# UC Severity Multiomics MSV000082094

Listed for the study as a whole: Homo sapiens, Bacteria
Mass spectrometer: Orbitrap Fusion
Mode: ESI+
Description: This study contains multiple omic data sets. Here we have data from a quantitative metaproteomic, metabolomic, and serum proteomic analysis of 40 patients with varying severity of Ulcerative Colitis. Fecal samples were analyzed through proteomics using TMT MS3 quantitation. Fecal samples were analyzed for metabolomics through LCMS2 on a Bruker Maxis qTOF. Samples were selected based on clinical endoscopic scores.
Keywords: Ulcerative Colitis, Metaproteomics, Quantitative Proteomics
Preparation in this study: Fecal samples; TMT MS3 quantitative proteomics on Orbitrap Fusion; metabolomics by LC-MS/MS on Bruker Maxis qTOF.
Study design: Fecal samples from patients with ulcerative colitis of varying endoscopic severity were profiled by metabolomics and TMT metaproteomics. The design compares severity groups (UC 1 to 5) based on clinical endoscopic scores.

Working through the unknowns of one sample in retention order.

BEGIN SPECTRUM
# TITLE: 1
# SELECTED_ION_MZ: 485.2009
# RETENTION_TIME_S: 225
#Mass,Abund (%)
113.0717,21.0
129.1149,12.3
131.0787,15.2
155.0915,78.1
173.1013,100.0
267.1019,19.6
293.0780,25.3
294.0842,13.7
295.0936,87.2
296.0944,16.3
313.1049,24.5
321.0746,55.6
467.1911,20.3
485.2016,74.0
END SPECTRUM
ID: Precursor loses H2O to 467.1911. Small ions: 173.1013 C6H13N4O2+. No confident formula. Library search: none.

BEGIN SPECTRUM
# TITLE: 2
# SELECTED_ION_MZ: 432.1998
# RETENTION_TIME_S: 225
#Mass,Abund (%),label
137.0234,46.5,C7H5O3+
181.0534,69.8,
199.0753,35.1,C13H11O2+
207.0636,100.0,C11H11O4+
209.0576,33.7,C14H9O2+
227.0683,90.2,C14H11O3+
241.0846,28.8,C15H13O3+ loss of C8H17NO4
242.0892,22.6,
255.0631,70.3,C15H11O4+ loss of C8H19NO3
269.0781,55.1,C16H13O4+ loss of C7H17NO3
270.0823,24.2,
272.0648,22.6,
287.0906,78.4,C16H15O5+ loss of C7H15NO2
373.1231,19.3,C20H21O7+ loss of C3H9N
END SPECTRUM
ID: Ion formula probably C23H30NO7+.

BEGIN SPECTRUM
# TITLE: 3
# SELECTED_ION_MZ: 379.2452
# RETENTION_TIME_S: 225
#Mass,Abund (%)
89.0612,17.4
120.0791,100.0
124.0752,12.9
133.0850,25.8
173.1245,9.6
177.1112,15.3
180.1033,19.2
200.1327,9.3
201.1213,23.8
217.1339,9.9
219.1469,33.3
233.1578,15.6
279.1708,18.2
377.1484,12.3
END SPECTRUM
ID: No confident formula. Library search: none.

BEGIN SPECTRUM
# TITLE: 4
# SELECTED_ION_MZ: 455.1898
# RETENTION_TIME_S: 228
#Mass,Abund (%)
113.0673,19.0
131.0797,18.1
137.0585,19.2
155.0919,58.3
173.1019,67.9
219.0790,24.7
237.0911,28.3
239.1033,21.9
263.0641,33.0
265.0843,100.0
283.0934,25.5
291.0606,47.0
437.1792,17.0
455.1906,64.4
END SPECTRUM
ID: Precursor loses H2O to 437.1792. Small ions: 131.0797 C5H11N2O2+. No confident formula. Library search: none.

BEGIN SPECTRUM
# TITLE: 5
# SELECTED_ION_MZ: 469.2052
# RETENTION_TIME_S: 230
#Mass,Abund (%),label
98.0608,26.5,C5H8NO+
115.0870,16.4,C5H11N2O+
157.1084,65.7,C6H13N4O+
235.0741,18.1,C16H11O2+
267.1001,34.1,C17H15O3+
277.0840,16.1,C18H13O3+ loss of C6H16N4O3
293.0779,11.3,C18H13O4+ loss of C6H16N4O2
295.0952,100.0,C18H15O4+ loss of C6H14N4O2
296.0656,10.6,C15H10N3O4+ loss of C9H19NO2
296.0976,18.9,
311.0908,10.8,C18H15O5+ loss of C6H14N4O
313.1063,15.1,C18H17O5+ loss of C6H12N4O
321.0757,30.0,C19H13O5+ loss of C5H16N4O
469.2056,42.1,precursor
END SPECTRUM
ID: C24H29N4O6+; most likely C24H28N4O6 as [M+H]+. No structure assigned.

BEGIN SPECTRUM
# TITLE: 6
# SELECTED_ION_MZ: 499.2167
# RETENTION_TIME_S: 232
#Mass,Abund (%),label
98.0611,18.2,
137.0589,15.0,C8H9O2+
157.1076,100.0,C6H13N4O+
177.0527,17.1,C10H9O3+
293.0818,18.5,
297.1069,11.4,C13H17N2O6+
307.0940,23.1,C19H15O4+ loss of C6H16N4O3
325.1051,73.3,C19H17O5+ loss of C6H14N4O2
326.1073,13.9,
341.0976,13.5,C19H17O6+ loss of C6H14N4O
343.1136,11.2,C19H19O6+ loss of C6H12N4O
351.0824,34.3,C20H15O6+ loss of C5H16N4O
369.0871,13.3,
499.2157,71.9,precursor
END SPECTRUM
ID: C25H31N4O7+; most likely C25H30N4O7 as [M+H]+. No structure assigned.
Chance of each structure for C25H30N4O7 [M+H]+: COc1cc(C2Oc3c(OC)cc(C=CC(=O)O)cc3C2C(=O)NCCCCNC(=N)N)ccc1O (in silico) (13%) | other (87%)

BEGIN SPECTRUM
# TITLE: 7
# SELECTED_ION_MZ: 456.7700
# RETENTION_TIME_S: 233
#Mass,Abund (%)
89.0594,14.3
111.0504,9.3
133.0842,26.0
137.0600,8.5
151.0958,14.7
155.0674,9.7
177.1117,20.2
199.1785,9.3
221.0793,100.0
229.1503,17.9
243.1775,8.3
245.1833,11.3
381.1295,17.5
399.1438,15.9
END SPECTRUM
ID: Small ions: 89.0594 C4H9O2+. No confident formula. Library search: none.

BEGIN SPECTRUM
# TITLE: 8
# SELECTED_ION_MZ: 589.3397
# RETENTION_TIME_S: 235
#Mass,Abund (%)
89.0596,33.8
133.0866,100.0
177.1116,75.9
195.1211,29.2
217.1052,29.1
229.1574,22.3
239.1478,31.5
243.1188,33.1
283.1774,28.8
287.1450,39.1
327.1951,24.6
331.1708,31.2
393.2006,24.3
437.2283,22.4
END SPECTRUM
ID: Ion formula probably C26H53O14+.

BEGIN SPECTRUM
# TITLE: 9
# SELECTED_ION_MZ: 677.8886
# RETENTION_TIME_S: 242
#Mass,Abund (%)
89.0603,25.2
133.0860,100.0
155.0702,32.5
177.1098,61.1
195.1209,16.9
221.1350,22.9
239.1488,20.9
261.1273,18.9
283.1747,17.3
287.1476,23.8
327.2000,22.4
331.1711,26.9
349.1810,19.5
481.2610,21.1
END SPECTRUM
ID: Small ions: 89.0603 C4H9O2+. No confident formula. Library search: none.

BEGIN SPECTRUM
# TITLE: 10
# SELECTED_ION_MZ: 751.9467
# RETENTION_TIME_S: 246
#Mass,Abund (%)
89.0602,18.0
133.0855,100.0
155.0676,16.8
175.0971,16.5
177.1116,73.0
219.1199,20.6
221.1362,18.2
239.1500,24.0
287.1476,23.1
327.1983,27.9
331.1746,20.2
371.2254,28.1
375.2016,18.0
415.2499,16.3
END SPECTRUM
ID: Small ions: 89.0602 C4H9O2+. No confident formula. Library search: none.

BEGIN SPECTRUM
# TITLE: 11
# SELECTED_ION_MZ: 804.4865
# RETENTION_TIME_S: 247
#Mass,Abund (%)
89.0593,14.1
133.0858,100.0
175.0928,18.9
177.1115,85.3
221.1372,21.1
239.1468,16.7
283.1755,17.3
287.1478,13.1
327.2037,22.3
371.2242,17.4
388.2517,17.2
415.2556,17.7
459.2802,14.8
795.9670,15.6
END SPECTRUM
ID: Small ions: 89.0593 C4H9O2+. No confident formula. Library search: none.

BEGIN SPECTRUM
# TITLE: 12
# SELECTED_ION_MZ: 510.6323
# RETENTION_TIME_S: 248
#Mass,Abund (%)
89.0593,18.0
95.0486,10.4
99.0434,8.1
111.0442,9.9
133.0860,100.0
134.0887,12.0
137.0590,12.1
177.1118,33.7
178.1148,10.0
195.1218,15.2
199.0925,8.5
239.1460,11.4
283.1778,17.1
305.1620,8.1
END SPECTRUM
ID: Small ions: 89.0593 C4H9O2+. No confident formula. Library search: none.

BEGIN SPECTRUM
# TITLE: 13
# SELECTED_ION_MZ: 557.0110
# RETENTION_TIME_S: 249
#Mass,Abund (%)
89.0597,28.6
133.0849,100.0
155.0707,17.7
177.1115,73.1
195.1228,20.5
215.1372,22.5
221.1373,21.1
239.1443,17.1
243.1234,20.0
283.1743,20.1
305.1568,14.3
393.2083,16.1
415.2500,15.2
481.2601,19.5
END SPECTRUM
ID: Small ions: 89.0597 C4H9O2+. No confident formula. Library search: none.

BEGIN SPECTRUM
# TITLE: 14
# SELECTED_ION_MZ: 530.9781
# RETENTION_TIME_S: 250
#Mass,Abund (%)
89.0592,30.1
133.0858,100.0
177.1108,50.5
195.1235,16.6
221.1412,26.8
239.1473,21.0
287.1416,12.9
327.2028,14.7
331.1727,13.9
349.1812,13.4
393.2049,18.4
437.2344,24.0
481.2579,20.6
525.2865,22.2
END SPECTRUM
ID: Small ions: 89.0592 C4H9O2+. No confident formula. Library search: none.

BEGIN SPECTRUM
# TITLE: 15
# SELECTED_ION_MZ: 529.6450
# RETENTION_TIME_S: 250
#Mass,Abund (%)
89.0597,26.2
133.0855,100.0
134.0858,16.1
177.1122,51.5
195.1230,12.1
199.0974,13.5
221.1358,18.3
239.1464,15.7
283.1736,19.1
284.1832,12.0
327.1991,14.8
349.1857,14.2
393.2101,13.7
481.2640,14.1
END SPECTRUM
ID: Small ions: 89.0597 C4H9O2+. No confident formula. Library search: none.

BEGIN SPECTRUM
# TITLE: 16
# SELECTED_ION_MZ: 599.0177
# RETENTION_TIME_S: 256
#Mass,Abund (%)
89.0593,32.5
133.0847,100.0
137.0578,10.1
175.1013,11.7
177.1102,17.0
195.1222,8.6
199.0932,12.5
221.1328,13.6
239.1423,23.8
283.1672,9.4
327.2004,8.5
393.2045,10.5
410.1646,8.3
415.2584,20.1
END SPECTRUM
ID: Small ions: 89.0593 C4H9O2+. No confident formula. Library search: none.

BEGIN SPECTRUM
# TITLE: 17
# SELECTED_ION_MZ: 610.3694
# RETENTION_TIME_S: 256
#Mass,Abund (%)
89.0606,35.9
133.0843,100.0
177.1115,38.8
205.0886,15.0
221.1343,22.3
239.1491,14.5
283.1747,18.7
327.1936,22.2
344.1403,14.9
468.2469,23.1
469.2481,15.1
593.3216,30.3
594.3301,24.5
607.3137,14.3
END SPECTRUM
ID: Small ions: 89.0606 C4H9O2+. Tentative formulas, best first: C31H52N3O9+ 0.09. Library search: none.

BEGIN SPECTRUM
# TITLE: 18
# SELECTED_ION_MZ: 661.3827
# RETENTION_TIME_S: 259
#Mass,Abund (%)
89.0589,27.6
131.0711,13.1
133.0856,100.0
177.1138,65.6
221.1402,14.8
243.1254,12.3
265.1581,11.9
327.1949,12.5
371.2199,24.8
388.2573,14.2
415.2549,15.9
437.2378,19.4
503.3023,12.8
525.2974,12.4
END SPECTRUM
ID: Small ions: 89.0589 C4H9O2+. No confident formula. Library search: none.

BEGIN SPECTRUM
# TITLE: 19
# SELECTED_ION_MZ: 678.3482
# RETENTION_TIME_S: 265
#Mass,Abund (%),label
126.0225,6.2,C2H8NO3S+
199.1454,4.7,C15H19+
201.1172,3.7,
227.1411,7.8,C16H19O+
316.1529,4.2,C18H22NO4+
319.2388,13.6,C24H31+
337.2505,35.5,C24H33O+
338.2520,8.1,
355.2618,4.5,
462.2608,100.0,
463.2687,43.1,
464.2590,7.5,
465.2616,6.6,
480.2785,14.3,
END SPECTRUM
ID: Tentatively CC(CCC(=O)NCCS(=O)(=O)O)C1CCC2C3C(O)CC4CC(OC5OC(CO)C(O)C(O)C5O)CCC4(C)C3CC(O)C12C or a related isomer (C32H55NO12S, [M+H]+).
Chance of each structure for C32H55NO12S [M+H]+: CC(CCC(=O)NCCS(=O)(=O)O)C1CCC2C3C(O)CC4CC(OC5OC(CO)C(O)C(O)C5O)CCC4(C)C3CC(O)C12C (43%) | other (57%)

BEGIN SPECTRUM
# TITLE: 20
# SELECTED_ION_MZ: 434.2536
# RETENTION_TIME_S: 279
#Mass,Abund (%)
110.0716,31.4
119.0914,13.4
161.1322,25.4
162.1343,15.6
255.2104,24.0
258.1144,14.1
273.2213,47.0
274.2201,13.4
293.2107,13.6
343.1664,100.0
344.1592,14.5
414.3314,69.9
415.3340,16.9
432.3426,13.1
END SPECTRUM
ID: Small ions: 161.1322 C12H17+. No confident formula. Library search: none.

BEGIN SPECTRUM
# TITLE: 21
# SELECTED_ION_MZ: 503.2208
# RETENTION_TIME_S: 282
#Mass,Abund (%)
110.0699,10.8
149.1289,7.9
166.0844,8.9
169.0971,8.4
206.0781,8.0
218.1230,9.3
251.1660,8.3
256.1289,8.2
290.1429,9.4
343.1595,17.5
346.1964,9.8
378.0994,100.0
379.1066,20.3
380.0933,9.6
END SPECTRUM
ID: No confident formula. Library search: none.

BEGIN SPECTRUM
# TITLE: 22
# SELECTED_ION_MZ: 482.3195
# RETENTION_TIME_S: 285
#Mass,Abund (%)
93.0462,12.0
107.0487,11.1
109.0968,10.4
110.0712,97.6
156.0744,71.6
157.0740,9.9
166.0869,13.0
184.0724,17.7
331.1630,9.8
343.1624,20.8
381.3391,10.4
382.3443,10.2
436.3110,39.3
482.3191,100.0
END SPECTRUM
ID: No confident formula. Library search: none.

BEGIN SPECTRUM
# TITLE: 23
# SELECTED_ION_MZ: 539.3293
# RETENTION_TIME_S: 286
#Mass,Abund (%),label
129.0671,23.5,
130.0486,27.0,C5H8NO3+
147.0751,77.7,C5H11N2O3+
199.1444,17.1,C10H19N2O2+
209.1332,18.0,
227.1430,32.3,C16H19O+
319.2365,39.2,C19H31N2O2+
337.2506,100.0,
338.2528,36.0,
437.2787,15.4,C27H37N2O3+ loss of CH10O5
466.2914,23.0,
483.3183,70.1,
484.3302,19.8,
501.3326,20.2,
END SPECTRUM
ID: Ion formula probably C28H47N2O8+.

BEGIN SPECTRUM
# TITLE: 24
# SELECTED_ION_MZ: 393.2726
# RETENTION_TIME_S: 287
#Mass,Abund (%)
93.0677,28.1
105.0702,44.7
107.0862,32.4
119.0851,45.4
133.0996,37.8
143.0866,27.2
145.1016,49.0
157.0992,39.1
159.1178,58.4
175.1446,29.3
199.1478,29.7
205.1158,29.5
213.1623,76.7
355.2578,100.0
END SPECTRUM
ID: Small ions: 145.1016 C11H13+, 119.0851 C9H11+, 107.0862 C8H11+, 105.0702 C8H9+. No confident formula. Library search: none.

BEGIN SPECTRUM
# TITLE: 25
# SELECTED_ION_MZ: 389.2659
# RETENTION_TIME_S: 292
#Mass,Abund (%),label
145.0997,40.0,C11H13+
147.1174,37.3,
157.0982,38.4,
159.1155,38.9,C12H15+
173.1295,50.0,
185.1313,43.1,C14H17+
197.1288,37.8,
199.1470,71.3,C15H19+ loss of C9H18O4
209.1314,37.1,C16H17+ loss of C8H20O4
211.1449,46.9,
227.1391,72.4,
335.2321,82.3,C24H31O+ loss of 3 H2O
353.2402,100.0,
371.2534,60.1,C24H35O3+ loss of H2O
END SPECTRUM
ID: Ion formula C24H37O4+; adduct and structure open. Likely class: Steroids and steroid derivatives.
Chance of each structure: 3-Dehydrocholic acid, CC(CCC(=O)O)C1CCC2C3C(O)CC4CC(=O)CCC4(C)C3CC(O)C12C as [M+H-H2O]+ (15%) | 3,12-Diketocholanic acid, CC(CCC(=O)O)C1CCC2C3CCC4CC(=O)CCC4(C)C3CC(=O)C12C as [M+H]+ (7%) | CC(CCC(=O)O)C1CCC2C3C(O)CC4(O)CC(O)CCC4(C)C3CC(O)C12C as [M+H-2H2O]+ (5%) | CC(CCC(=O)O)C1CCC2C3C(O)C(O)C4CC(O)CCC4(C)C3CC(O)C12C as [M+H-2H2O]+ (4%) | 1beta-Hydroxycholic acid, CC(CCC(=O)O)C1CCC2C3C(O)CC4CC(O)CC(O)C4(C)C3CC(O)C12C as [M+H-2H2O]+ (4%) | other (65%)

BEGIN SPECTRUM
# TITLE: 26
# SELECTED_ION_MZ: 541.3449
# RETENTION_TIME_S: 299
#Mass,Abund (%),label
151.0718,19.8,C4H11N2O4+
227.1740,29.6,C12H23N2O2+
273.1791,23.4,C13H25N2O4+
344.2520,21.6,
439.2903,65.0,
440.2952,39.0,C24H42NO6+ loss of C4H7NO2
451.2885,37.2,
457.3003,100.0,
458.2993,25.1,
469.3003,25.4,
487.3122,67.4,C28H43N2O5+ loss of 3 H2O
505.3194,25.7,
523.3373,20.5,C28H47N2O7+ loss of H2O
541.3455,28.9,precursor
END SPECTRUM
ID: C28H49N2O8+; most likely C28H48N2O8 as [M+H]+. No structure assigned.

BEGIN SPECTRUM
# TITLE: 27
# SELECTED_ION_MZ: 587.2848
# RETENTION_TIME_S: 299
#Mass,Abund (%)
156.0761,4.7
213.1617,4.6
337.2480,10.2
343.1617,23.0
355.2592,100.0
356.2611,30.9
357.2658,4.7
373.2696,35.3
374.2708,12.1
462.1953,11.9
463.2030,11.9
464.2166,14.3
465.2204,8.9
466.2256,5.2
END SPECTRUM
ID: Ion formula C33H39N4O6+; adduct and structure open. A better scan would help confirm this.

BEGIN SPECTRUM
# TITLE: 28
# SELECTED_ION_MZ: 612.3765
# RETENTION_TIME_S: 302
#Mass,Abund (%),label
135.1151,9.3,C10H15+
150.0901,8.7,C9H12NO+
166.0842,9.1,C9H12NO2+
167.0901,9.3,C6H15O5+
175.1460,10.0,C13H19+
201.1614,14.9,C15H21+
215.1739,8.1,
238.1441,9.4,C13H20NO3+
252.1567,12.7,C14H22NO3+
321.2561,13.5,C24H33+
339.2645,24.1,C24H35O+
358.2296,8.2,
414.2955,100.0,
415.2981,30.0,
END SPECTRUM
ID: C32H54NO10+; most likely C32H53NO10 as [M+H]+. No structure assigned. Likely class: Steroids and steroid derivatives. A better scan would help confirm this.
Chance of each structure for C32H53NO10 [M+H]+: CC(CCC(=O)NCC(=O)O)C1CCC2C3C(O)CC4CC(OC5OC(CO)C(O)C(O)C5O)CCC4(C)C3CCC12C (in silico) (10%) | CC(CCC(=O)NCC(=O)O)C1CCC2C3CCC4CC(OC5OC(CO)C(O)C(O)C5O)CCC4(C)C3CC(O)C12C (6%) | other (84%)

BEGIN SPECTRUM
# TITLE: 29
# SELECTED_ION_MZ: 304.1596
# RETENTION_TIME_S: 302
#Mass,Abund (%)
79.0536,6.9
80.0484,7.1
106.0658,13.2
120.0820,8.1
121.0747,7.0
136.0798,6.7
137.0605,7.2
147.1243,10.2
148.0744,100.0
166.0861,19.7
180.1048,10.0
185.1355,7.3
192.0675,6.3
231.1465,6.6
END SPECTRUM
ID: Small ions: 147.1243 C5H15N4O+, 79.0536 C6H7+. No confident formula. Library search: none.
